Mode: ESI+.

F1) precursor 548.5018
107.0489 100 C7H7O+
121.0654 3
149.0598 60 C9H9O2+
163.1117 13 C11H15O+
167.0705 6 C9H11O3+
205.1219 5 C13H17O2+
264.2670 7
440.9293 3
530.5300 4
Identity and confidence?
Likely Irganox 1076, CCCCCCCCCCCCCCCCCCOC(=O)CCc1cc(C(C)(C)C)c(O)c(C(C)(C)C)c1 or a close isomer (C35H62O3, [M+NH4]+). Estimated probability 0.80. Eluted at 1391 s.
Structure candidates for C35H62O3 [M+NH4]+, most likely first: Irganox 1076, CCCCCCCCCCCCCCCCCCOC(=O)CCc1cc(C(C)(C)C)c(O)c(C(C)(C)C)c1, p=80%; something else, p=20%

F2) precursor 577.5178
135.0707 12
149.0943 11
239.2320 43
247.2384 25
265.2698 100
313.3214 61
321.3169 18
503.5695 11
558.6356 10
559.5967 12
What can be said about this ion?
Ion formula probably C37H69O4+. Much of the strong signal is not assigned to this ion. Eluted at 1394 s.

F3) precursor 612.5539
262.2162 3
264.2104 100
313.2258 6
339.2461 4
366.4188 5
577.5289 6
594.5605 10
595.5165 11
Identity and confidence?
Ion formula C37H74NO5+; adduct and structure open. This scan alone may not settle the call. Eluted at 1395 s.

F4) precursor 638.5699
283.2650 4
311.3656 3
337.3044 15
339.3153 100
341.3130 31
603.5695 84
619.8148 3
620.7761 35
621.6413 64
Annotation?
Ion formula probably C39H76NO5+. Much of the strong signal is not assigned to this ion. Eluted at 1397 s.

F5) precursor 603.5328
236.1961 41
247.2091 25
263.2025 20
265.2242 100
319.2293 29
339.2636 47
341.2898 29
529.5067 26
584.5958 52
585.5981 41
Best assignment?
Ion formula C39H71O4+; adduct and structure open. This scan alone may not settle the call. Much of the strong signal is not assigned to this ion. Eluted at 1397 s.

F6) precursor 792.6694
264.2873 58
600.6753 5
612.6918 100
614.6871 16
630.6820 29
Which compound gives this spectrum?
Ion formula C48H90NO7+; adduct and structure open. This scan alone may not settle the call. Much of the strong signal is not assigned to this ion. Eluted at 1400 s.

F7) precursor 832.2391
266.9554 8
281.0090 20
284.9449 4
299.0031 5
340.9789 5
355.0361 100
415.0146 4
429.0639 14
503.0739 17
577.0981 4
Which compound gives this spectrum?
Reads as siloxane background ion. This scan alone may not settle the call. Estimated probability 0.93. Eluted at 1402 s.

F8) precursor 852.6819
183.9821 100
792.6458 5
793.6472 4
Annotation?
Ion formula probably C50H95NO7P+. This scan alone may not settle the call. Much of the strong signal is not assigned to this ion. Eluted at 1424 s.

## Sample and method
MS platform: LTQ Velos ETD
Run type: pooled QC
Method: LC-MS/MS lipidomics, positive mode
Title: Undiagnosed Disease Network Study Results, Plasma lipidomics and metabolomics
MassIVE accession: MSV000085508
